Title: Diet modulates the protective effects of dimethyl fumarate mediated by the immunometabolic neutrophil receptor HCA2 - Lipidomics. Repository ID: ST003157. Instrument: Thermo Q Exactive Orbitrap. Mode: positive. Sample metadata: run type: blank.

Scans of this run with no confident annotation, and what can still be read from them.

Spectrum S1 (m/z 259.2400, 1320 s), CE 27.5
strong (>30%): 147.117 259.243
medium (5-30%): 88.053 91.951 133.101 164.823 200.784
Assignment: Ion formula probably C19H31+. This scan alone may not settle the call.

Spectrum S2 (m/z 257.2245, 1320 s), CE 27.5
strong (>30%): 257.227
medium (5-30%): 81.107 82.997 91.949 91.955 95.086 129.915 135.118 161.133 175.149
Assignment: Composition C19H29+; not identified further. This scan alone may not settle the call.

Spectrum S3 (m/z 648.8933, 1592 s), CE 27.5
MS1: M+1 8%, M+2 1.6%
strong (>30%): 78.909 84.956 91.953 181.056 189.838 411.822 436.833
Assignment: Reads as inorganic or metal-containing ion. Confidence 0.65.

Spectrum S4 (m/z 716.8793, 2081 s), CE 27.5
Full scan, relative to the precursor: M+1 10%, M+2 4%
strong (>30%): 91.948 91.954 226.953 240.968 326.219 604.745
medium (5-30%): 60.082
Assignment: Probably not a sample metabolite as such: salt cluster ion, C11H12O20Na11+. Confidence 0.66.
